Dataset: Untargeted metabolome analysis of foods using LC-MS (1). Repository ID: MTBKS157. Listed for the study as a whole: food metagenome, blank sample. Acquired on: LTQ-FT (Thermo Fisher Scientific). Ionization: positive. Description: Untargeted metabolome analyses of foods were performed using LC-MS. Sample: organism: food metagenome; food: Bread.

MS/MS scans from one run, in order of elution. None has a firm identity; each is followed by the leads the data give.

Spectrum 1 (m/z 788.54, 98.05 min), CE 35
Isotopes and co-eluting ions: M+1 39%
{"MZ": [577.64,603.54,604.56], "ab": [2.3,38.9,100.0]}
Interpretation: C42H79NO10P+; most likely C42H78NO10P as [M+H]+. No structure assigned.

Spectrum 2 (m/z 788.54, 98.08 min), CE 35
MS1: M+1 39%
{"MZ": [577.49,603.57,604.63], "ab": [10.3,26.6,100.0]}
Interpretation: Tentative composition C42H79NO10P+. A better scan would help confirm this.

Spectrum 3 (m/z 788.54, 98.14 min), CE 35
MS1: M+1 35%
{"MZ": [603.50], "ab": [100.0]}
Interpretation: Tentative composition C42H79NO10P+. A better scan would help confirm this.

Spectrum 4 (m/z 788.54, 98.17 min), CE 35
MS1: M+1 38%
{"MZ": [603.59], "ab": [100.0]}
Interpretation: C42H79NO10P+; most likely C42H78NO10P as [M+H]+. No structure assigned. A better scan would help confirm this.

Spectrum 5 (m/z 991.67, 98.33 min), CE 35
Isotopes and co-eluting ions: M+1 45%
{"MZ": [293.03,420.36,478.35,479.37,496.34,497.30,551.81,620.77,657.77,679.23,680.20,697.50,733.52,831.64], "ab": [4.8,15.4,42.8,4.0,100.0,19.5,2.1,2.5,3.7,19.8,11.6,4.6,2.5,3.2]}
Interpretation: A weak lead: LPC 16:0, C24H50NO7P, [2M+H]+. This ion alone may not settle the call.

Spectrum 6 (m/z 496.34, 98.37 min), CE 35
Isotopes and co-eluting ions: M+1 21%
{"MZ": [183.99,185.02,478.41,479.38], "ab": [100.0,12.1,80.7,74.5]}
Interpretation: Tentative composition C24H51NO7P+. A better scan would help confirm this.

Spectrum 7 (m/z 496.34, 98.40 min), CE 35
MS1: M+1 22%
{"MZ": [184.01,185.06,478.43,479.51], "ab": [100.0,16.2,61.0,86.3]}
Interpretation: Composition C24H51NO7P+; not identified further.

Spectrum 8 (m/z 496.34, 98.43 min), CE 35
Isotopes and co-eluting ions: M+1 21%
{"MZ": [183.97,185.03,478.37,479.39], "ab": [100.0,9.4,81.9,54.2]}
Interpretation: Tentative composition C24H51NO7P+. A better scan would help confirm this.

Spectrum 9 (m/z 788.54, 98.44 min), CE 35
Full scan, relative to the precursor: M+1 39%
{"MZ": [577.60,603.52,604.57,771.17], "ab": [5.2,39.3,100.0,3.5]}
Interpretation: Tentative composition C42H79NO10P+.

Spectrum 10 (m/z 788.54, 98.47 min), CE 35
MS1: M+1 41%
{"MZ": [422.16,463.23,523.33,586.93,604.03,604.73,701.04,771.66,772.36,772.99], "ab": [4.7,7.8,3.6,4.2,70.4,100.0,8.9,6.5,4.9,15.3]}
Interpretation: Tentative composition C42H79NO10P+. A better scan would help confirm this.

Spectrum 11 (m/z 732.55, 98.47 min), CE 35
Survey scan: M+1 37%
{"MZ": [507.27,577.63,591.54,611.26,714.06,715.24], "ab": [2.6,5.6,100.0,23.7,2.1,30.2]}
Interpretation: Tentative composition C40H79NO8P+.

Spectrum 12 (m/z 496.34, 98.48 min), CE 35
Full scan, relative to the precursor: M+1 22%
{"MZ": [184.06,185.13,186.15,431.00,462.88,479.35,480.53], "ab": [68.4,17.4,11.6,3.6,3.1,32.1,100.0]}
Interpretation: Tentative composition C24H51NO7P+. A better scan would help confirm this.

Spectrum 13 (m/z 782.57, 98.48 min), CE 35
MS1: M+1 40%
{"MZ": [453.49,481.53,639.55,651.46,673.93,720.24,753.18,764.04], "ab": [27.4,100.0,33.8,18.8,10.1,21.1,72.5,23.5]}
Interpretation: Tentative composition C44H81NO8P+.

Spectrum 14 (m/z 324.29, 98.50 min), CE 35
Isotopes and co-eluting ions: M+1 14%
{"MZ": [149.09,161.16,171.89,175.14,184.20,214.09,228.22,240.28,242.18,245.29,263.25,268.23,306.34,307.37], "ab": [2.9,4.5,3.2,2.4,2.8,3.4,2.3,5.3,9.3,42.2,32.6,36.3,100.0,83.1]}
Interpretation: Tentative composition C20H38NO2+. This ion alone may not settle the call.

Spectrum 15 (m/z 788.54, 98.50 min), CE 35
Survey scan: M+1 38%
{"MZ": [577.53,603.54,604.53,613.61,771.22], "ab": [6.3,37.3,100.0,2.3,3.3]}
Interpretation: Tentative composition C42H79NO10P+.

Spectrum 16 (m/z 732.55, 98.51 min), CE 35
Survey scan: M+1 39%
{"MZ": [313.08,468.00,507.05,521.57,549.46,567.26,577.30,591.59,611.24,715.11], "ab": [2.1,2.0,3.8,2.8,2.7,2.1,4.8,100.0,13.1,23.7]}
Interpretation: Tentative composition C40H79NO8P+. A better scan would help confirm this.

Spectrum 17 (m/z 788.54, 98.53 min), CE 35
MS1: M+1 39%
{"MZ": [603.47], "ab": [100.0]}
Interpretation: Tentative composition C42H79NO10P+. A better scan would help confirm this.

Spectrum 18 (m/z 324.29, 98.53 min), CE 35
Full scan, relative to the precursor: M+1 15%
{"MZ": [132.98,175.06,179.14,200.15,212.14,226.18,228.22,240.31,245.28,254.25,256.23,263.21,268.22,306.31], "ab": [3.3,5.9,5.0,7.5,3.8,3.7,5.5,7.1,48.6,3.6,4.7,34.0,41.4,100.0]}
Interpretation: Tentative composition C20H38NO2+. This ion alone may not settle the call.

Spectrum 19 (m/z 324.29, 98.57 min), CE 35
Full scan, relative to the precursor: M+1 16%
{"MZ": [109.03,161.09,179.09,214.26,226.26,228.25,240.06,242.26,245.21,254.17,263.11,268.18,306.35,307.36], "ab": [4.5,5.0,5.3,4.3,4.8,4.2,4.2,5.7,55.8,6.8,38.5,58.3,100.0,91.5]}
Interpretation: Tentative composition C20H38NO2+. This ion alone may not settle the call.

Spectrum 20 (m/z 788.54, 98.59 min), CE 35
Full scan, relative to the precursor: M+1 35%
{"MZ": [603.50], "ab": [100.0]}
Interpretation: Tentative composition C42H79NO10P+. A better scan would help confirm this.

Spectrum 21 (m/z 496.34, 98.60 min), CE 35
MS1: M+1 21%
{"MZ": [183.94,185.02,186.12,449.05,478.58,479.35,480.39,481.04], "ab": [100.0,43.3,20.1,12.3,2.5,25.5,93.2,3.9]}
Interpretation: Tentative composition C24H51NO7P+. A better scan would help confirm this.

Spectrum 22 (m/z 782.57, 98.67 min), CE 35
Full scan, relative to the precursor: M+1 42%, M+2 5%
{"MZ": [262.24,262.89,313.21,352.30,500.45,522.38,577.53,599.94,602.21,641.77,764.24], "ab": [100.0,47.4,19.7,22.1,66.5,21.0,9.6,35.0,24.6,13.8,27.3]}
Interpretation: A weak lead: PC 36:4, C44H80NO8P, [M+H]+.

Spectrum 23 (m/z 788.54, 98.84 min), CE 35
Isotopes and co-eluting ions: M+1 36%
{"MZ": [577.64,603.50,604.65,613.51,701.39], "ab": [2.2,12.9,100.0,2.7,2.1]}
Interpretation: Tentative composition C42H79NO10P+.

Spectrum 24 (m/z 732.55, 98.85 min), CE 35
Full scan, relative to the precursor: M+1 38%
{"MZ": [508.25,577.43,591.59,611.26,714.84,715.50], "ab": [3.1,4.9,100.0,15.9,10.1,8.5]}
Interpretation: Tentative composition C40H79NO8P+. A better scan would help confirm this.

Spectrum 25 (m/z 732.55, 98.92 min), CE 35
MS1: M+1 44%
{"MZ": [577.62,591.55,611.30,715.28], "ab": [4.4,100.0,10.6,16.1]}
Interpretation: Tentative composition C40H79NO8P+. A better scan would help confirm this.

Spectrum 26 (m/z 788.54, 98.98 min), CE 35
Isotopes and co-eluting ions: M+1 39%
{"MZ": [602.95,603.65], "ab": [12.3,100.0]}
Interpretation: Tentative composition C42H79NO10P+. A better scan would help confirm this.

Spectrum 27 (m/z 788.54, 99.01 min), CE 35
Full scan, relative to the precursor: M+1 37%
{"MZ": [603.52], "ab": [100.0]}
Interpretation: Tentative composition C42H79NO10P+. A better scan would help confirm this.

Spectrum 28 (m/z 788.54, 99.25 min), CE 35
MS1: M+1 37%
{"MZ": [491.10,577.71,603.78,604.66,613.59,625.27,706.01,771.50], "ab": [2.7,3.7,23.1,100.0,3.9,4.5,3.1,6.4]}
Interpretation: Tentative composition C42H79NO10P+. A better scan would help confirm this.

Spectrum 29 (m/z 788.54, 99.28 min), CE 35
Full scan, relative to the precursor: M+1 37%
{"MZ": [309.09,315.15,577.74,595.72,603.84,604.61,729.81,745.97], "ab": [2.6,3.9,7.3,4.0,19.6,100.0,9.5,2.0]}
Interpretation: Tentative composition C42H79NO10P+.
